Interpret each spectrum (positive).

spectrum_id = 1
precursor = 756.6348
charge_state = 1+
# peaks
57.071 / 11 <C4H9+>, 59.061 / 82, 67.055 / 12 <C5H7+>, 69.071 / 18 <C5H9+>, 71.086 / 13 <C5H11+>, 81.071 / 23 <C6H9+>,
83.086 / 17 <C6H11+>, 85.102 / 9 <C6H13+>, 93.070 / 6 <C7H9+>, 95.086 / 27 <C7H11+>, 97.102 / 10 <C7H13+>, 109.102 / 15 <C8H13+>,
121.102 / 9 <C9H13+>, 123.117 / 7 <C9H15+>, 135.117 / 8 <C10H15+>, 147.117 / 6 <C11H15+>, 149.133 / 5 <C11H17+>, 184.073 / 6,
369.352 / 20 <C27H45+>, 370.355 / 7, 577.520 / 100 <C37H69O4+>, 578.522 / 24
Call: Ion C44H86NO8+, likely [M+NH4]+ of C44H82O8; structure open. It comes off at 11.2 min.

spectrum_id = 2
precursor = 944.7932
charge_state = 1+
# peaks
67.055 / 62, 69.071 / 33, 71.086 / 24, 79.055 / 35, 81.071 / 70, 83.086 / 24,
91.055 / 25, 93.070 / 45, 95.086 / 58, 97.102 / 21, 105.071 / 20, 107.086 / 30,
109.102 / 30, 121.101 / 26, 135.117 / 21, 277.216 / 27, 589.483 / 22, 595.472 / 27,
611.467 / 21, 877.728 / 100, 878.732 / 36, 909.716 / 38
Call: Small ions: 135.117 C10H15+, 121.101 C9H13+, 109.102 C8H13+, 107.086 C8H11+, 105.071 C8H9+, 97.102 C7H13+, 95.086 C7H11+, 93.070 C7H9+, 91.055 C7H7+, 83.086 C6H11+, 81.071 C6H9+, 79.055 C6H7+, 71.086 C5H11+, 69.071 C5H9+, 67.055 C5H7+. No formula scored well. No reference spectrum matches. It comes off at 11.2 min.

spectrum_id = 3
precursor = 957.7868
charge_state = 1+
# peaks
67.055 / 90 <C5H7+>, 69.071 / 31 <C5H9+>, 71.086 / 35 <C5H11+>, 79.055 / 37 <C6H7+>, 81.071 / 100 <C6H9+>, 83.086 / 50 <C6H11+>,
88.113 / 25 <C5H14N+>, 91.055 / 34 <C7H7+>, 93.071 / 45 <C7H9+>, 95.086 / 83 <C7H11+>, 97.102 / 21 <C7H13+>, 107.086 / 29 <C8H11+>,
109.102 / 73 <C8H13+>, 121.102 / 29 <C9H13+>, 123.117 / 27 <C9H15+>, 135.117 / 24 <C10H15+>, 491.372 / 36, 492.376 / 21,
575.502 / 75, 576.507 / 35, 921.715 / 41, 922.705 / 32
Call: Tentative composition C58H105N2O8+. Another ion of the same compound would help confirm this. It comes off at 11.2 min.

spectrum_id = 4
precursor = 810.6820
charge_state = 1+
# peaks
59.061 / 66, 67.055 / 100 <C5H7+>, 69.071 / 38 <C5H9+>, 71.050 / 83 <C4H7O+>, 71.086 / 25 <C5H11+>, 81.071 / 70 <C6H9+>,
83.086 / 46 <C6H11+>, 88.113 / 23 <C5H14N+>, 91.055 / 26 <C7H7+>, 93.070 / 33 <C7H9+>, 95.086 / 80 <C7H11+>, 109.102 / 93 <C8H13+>,
119.086 / 23 <C9H11+>, 121.102 / 36 <C9H13+>, 473.363 / 28, 481.390 / 28 <C29H53O5+>, 505.390 / 37, 507.405 / 23 <C31H55O5+>,
575.505 / 33 <C37H67O4+>, 729.604 / 84 <C46H81O6+ (C2H11NO2 lost)>, 730.607 / 35, 761.633 / 26 <C47H85O7+ (CH7NO lost)>
Call: Probably HexCer 42:2;O2, C48H91NO8, as [M+H]+. This scan alone may not settle the call. It comes off at 11.2 min.

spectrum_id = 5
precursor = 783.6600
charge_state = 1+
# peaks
57.071 / 3, 59.061 / 100 <C2H7N2+>, 67.055 / 8 <C5H7+>, 69.071 / 8 <C5H9+>, 71.086 / 4, 81.071 / 10 <C6H9+>,
83.086 / 6 <C6H11+>, 88.113 / 15 <C5H14N+>, 93.071 / 4, 95.086 / 9 <C7H11+>, 97.102 / 5 <C7H13+>, 107.086 / 3,
109.102 / 9 <C8H13+>, 121.102 / 4 <C9H13+>, 135.117 / 3, 159.117 / 5 <C12H15+>, 184.074 / 13, 279.233 / 3,
367.336 / 11, 369.352 / 4, 603.535 / 19 <C39H71O4+>, 604.539 / 13 <C41H68N2O+•>
Call: Tentative composition C49H87N2O5+. Another ion of the same compound would help confirm this. It comes off at 11.2 min.

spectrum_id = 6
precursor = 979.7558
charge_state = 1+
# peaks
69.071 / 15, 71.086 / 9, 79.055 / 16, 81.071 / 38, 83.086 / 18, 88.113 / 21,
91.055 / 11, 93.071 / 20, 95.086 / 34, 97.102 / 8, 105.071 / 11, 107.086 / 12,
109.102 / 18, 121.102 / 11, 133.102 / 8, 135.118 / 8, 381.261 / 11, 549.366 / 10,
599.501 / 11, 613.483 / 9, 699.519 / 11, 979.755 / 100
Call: Small ions: 135.118 C10H15+, 133.102 C10H13+, 121.102 C9H13+, 109.102 C8H13+, 107.086 C8H11+, 105.071 C8H9+, 97.102 C7H13+, 95.086 C7H11+, 93.071 C7H9+, 91.055 C7H7+, 88.113 C5H14N+, 83.086 C6H11+, 81.071 C6H9+, 79.055 C6H7+, 71.086 C5H11+, 69.071 C5H9+. No formula scored well. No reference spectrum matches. It comes off at 11.2 min.

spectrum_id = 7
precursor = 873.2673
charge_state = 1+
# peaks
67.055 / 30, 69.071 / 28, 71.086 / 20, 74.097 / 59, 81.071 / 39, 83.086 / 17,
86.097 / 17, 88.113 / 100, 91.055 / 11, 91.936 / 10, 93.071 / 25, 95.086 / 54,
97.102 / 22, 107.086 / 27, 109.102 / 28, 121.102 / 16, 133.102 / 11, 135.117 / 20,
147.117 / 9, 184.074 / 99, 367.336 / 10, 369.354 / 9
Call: Small ions: 147.117 C11H15+, 135.117 C10H15+, 133.102 C10H13+, 121.102 C9H13+, 109.102 C8H13+, 107.086 C8H11+, 97.102 C7H13+, 95.086 C7H11+, 93.071 C7H9+, 91.055 C7H7+, 88.113 C5H14N+, 86.097 C5H12N+, 83.086 C6H11+, 81.071 C6H9+, 74.097 C4H12N+, 71.086 C5H11+, 69.071 C5H9+, 67.055 C5H7+. No formula scored well. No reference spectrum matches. It comes off at 11.2 min.

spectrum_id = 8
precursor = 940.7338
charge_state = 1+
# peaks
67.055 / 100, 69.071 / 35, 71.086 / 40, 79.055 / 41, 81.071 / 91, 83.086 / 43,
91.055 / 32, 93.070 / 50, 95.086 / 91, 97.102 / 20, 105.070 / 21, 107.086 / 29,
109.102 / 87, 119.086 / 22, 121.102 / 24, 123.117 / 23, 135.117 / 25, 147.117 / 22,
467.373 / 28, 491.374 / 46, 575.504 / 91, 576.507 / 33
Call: Small ions: 147.117 C11H15+, 135.117 C10H15+, 123.117 C9H15+, 121.102 C9H13+, 119.086 C9H11+, 109.102 C8H13+, 107.086 C8H11+, 105.070 C8H9+, 97.102 C7H13+, 95.086 C7H11+, 93.070 C7H9+, 91.055 C7H7+, 83.086 C6H11+, 81.071 C6H9+, 79.055 C6H7+, 71.086 C5H11+, 69.071 C5H9+, 67.055 C5H7+. No formula scored well. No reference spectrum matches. It comes off at 11.2 min.

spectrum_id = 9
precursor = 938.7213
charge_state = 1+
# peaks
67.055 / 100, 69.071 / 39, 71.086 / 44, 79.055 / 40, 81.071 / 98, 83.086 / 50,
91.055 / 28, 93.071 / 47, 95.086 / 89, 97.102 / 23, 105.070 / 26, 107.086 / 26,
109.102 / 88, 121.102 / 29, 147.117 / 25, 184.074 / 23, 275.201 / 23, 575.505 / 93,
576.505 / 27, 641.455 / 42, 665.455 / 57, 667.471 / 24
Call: Small ions: 147.117 C11H15+, 121.102 C9H13+, 109.102 C8H13+, 107.086 C8H11+, 105.070 C8H9+, 97.102 C7H13+, 95.086 C7H11+, 93.071 C7H9+, 91.055 C7H7+, 83.086 C6H11+, 81.071 C6H9+, 79.055 C6H7+, 71.086 C5H11+, 69.071 C5H9+, 67.055 C5H7+. No formula scored well. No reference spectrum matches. It comes off at 11.2 min.

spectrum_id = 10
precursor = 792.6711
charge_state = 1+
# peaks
59.061 / 23, 67.055 / 34 <C5H7+>, 69.071 / 18 <C5H9+>, 71.086 / 8 <C5H11+>, 74.097 / 8, 79.055 / 10 <C6H7+>,
81.071 / 23 <C6H9+>, 83.086 / 15 <C6H11+>, 88.113 / 14, 93.071 / 15 <C7H9+>, 95.086 / 21 <C7H11+>, 97.102 / 12 <C7H13+>,
107.086 / 10 <C8H11+>, 109.102 / 35 <C8H13+>, 121.102 / 10 <C9H13+>, 135.117 / 19 <C10H15+>, 184.073 / 8, 493.389 / 100 <C30H53O5+>,
494.392 / 18, 519.405 / 28 <C32H55O5+>, 577.518 / 9 <C37H69O4+>, 603.534 / 21 <C39H71O4+>
Call: Tentative composition C48H90NO7+. It comes off at 11.2 min.

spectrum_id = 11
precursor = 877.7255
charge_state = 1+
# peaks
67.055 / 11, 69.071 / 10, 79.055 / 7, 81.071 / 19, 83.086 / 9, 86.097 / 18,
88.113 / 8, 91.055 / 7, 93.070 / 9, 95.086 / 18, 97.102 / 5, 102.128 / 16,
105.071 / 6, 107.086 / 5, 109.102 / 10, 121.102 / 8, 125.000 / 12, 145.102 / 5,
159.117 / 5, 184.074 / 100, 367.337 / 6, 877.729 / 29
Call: Small ions: 159.117 C12H15+, 145.102 C11H13+, 121.102 C9H13+, 109.102 C8H13+, 107.086 C8H11+, 105.071 C8H9+, 102.128 C6H16N+, 95.086 C7H11+, 93.070 C7H9+, 91.055 C7H7+, 88.113 C5H14N+, 86.097 C5H12N+, 83.086 C6H11+, 81.071 C6H9+, 79.055 C6H7+, 69.071 C5H9+, 67.055 C5H7+. No formula scored well. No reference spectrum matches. It comes off at 11.2 min.

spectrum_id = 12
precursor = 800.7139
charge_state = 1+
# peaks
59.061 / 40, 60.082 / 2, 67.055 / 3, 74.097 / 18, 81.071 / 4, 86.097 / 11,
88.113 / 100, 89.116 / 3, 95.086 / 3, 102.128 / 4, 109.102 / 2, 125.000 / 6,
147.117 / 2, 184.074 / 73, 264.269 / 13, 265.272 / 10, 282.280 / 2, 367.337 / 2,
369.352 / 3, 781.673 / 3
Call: Small ions: 88.113 C5H14N+, 86.097 C5H12N+, 74.097 C4H12N+, 59.061 C2H7N2+. No formula scored well. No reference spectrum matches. It comes off at 11.2 min.

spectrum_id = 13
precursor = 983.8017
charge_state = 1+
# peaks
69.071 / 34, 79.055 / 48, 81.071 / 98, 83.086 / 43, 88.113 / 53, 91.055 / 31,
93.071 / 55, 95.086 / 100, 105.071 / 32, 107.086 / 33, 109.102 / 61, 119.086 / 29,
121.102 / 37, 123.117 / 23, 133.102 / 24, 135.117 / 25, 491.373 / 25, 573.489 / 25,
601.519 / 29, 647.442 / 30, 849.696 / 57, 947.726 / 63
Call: Small ions: 135.117 C10H15+, 133.102 C10H13+, 123.117 C9H15+, 121.102 C9H13+, 119.086 C9H11+, 109.102 C8H13+, 107.086 C8H11+, 105.071 C8H9+, 95.086 C7H11+, 93.071 C7H9+, 91.055 C7H7+, 88.113 C5H14N+, 83.086 C6H11+, 81.071 C6H9+, 79.055 C6H7+, 69.071 C5H9+. No formula scored well. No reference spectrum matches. It comes off at 11.2 min.

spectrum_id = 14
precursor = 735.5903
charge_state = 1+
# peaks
71.086 / 5 <C5H11+>, 81.071 / 16 <C6H9+>, 83.086 / 11 <C6H11+>, 93.071 / 5 <C7H9+>, 95.086 / 15 <C7H11+>, 97.102 / 5 <C7H13+>,
105.070 / 6 <C8H9+>, 107.086 / 6 <C8H11+>, 109.102 / 13 <C8H13+>, 121.102 / 6 <C9H13+>, 123.117 / 6 <C9H15+>, 133.101 / 6 <C10H13+>,
135.117 / 12 <C10H15+>, 147.117 / 21 <C11H15+>, 149.133 / 8 <C11H17+>, 161.133 / 19 <C12H17+>, 175.148 / 9 <C13H19+>, 243.211 / 5 <C18H27+>,
367.246 / 34, 369.352 / 100, 370.355 / 5, 735.591 / 38 <C46H80NaO5+ precursor>
Call: Tentative composition C46H80NaO5+. Another ion of the same compound would help confirm this. It comes off at 11.2 min.

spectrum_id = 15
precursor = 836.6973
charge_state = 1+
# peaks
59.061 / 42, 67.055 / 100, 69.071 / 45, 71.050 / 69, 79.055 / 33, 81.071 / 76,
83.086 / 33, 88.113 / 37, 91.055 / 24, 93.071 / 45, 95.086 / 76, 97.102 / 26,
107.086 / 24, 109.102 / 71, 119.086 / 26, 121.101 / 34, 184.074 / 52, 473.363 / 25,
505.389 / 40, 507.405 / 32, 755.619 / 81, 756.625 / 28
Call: Small ions: 121.101 C9H13+, 119.086 C9H11+, 109.102 C8H13+, 107.086 C8H11+, 97.102 C7H13+, 95.086 C7H11+, 93.071 C7H9+, 91.055 C7H7+, 88.113 C5H14N+, 83.086 C6H11+, 81.071 C6H9+, 79.055 C6H7+, 71.050 C4H7O+, 69.071 C5H9+, 67.055 C5H7+, 59.061 C2H7N2+. No formula scored well. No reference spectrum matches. It comes off at 11.3 min.

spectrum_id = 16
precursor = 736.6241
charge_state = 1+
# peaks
59.061 / 34, 67.055 / 6 <C5H7+>, 69.071 / 7 <C5H9+>, 81.071 / 22 <C6H9+>, 83.086 / 14 <C6H11+>, 93.070 / 7 <C7H9+>,
95.086 / 18 <C7H11+>, 105.070 / 6 <C8H9+>, 107.086 / 7 <C8H11+>, 109.102 / 16 <C8H13+>, 119.086 / 6 <C9H11+>, 121.102 / 8 <C9H13+>,
123.117 / 6 <C9H15+>, 133.102 / 7 <C10H13+>, 135.117 / 14 <C10H15+>, 147.117 / 22 <C11H15+>, 149.133 / 8 <C11H17+>, 161.133 / 18 <C12H17+>,
175.148 / 9 <C13H19+>, 367.245 / 10 <C28H31+>, 369.352 / 100 <C27H45+>, 370.355 / 20
Call: Ion C48H82NO4+, likely [M+NH4]+ of C48H78O4; structure open. It comes off at 11.3 min.

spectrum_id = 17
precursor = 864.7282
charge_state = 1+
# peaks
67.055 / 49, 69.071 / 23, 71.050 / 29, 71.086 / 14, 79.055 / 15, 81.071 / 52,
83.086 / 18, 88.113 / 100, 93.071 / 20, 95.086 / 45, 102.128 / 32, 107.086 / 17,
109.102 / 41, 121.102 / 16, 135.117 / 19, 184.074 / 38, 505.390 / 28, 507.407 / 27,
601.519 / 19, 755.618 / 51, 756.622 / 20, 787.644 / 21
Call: Small ions: 135.117 C10H15+, 121.102 C9H13+, 109.102 C8H13+, 107.086 C8H11+, 102.128 C6H16N+, 95.086 C7H11+, 93.071 C7H9+, 88.113 C5H14N+, 83.086 C6H11+, 81.071 C6H9+, 79.055 C6H7+, 71.086 C5H11+, 71.050 C4H7O+, 69.071 C5H9+, 67.055 C5H7+. No formula scored well. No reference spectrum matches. It comes off at 11.3 min.

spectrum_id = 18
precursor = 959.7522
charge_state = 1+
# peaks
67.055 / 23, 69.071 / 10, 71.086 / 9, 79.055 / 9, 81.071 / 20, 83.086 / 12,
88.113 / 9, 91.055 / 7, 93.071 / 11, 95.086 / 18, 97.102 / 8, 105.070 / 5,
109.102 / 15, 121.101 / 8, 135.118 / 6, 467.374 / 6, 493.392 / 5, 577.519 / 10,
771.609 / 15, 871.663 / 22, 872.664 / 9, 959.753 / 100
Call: Small ions: 135.118 C10H15+, 121.101 C9H13+, 109.102 C8H13+, 105.070 C8H9+, 97.102 C7H13+, 95.086 C7H11+, 93.071 C7H9+, 91.055 C7H7+, 88.113 C5H14N+, 83.086 C6H11+, 81.071 C6H9+, 79.055 C6H7+, 71.086 C5H11+, 69.071 C5H9+, 67.055 C5H7+. No formula scored well. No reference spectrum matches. It comes off at 11.3 min.

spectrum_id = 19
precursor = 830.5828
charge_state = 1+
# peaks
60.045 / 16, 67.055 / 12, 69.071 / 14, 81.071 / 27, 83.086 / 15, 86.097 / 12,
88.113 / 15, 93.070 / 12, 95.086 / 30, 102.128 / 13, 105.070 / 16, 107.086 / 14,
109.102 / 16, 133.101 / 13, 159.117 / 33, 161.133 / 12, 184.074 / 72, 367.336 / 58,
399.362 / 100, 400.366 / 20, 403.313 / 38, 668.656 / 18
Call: Small ions: 161.133 C12H17+, 159.117 C12H15+, 133.101 C10H13+, 109.102 C8H13+, 107.086 C8H11+, 105.070 C8H9+, 102.128 C6H16N+, 95.086 C7H11+, 93.070 C7H9+, 88.113 C5H14N+, 86.097 C5H12N+, 83.086 C6H11+, 81.071 C6H9+, 69.071 C5H9+, 67.055 C5H7+, 60.045 C2H6NO+. No formula scored well. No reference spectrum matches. It comes off at 11.3 min.

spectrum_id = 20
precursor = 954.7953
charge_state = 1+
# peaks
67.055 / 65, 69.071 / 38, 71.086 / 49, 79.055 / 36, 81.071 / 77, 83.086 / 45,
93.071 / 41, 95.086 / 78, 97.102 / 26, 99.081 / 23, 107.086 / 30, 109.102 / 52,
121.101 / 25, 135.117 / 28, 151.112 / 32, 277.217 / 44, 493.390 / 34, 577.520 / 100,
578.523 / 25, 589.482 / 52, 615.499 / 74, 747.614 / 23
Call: Small ions: 135.117 C10H15+, 121.101 C9H13+, 109.102 C8H13+, 107.086 C8H11+, 97.102 C7H13+, 95.086 C7H11+, 93.071 C7H9+, 83.086 C6H11+, 81.071 C6H9+, 79.055 C6H7+, 71.086 C5H11+, 69.071 C5H9+, 67.055 C5H7+. No formula scored well. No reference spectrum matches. It comes off at 11.3 min.

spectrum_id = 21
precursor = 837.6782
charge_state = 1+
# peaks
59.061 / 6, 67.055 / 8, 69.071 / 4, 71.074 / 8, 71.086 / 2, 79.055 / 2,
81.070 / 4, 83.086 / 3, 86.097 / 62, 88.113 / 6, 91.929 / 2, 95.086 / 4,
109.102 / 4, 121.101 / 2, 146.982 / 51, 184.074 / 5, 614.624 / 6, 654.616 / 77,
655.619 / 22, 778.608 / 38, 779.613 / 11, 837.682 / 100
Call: Neutral losses: C3H9N to 778.608. Small ions: 95.086 C7H11+, 88.113 C5H14N+, 86.097 C5H12N+, 81.070 C6H9+, 67.055 C5H7+, 59.061 C2H7N2+. No formula scored well. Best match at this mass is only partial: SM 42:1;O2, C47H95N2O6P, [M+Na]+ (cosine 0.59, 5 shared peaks). It comes off at 11.3 min.

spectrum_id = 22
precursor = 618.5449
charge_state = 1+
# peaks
69.071 / 5 <C5H9+>, 71.086 / 5 <C5H11+>, 81.071 / 8 <C6H9+>, 83.086 / 6 <C6H11+>, 93.070 / 4 <C7H9+>, 95.086 / 14 <C7H11+>,
97.102 / 5 <C7H13+>, 107.086 / 5 <C8H11+>, 109.102 / 13 <C8H13+>, 121.101 / 6 <C9H13+>, 123.117 / 6 <C9H15+>, 133.102 / 4,
135.117 / 13 <C10H15+>, 147.117 / 17 <C11H15+>, 149.133 / 8 <C11H17+>, 161.133 / 15 <C12H17+>, 175.148 / 8 <C13H19+>, 189.164 / 4,
243.211 / 5 <C18H27+>, 369.352 / 100 <C27H45+>, 370.355 / 16, 554.493 / 17 <C37H64NO2+ (C2H8O2 lost)>
Call: Tentative composition C39H72NO4+. It comes off at 11.3 min.

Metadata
Organism or sample type: Homo sapiens
This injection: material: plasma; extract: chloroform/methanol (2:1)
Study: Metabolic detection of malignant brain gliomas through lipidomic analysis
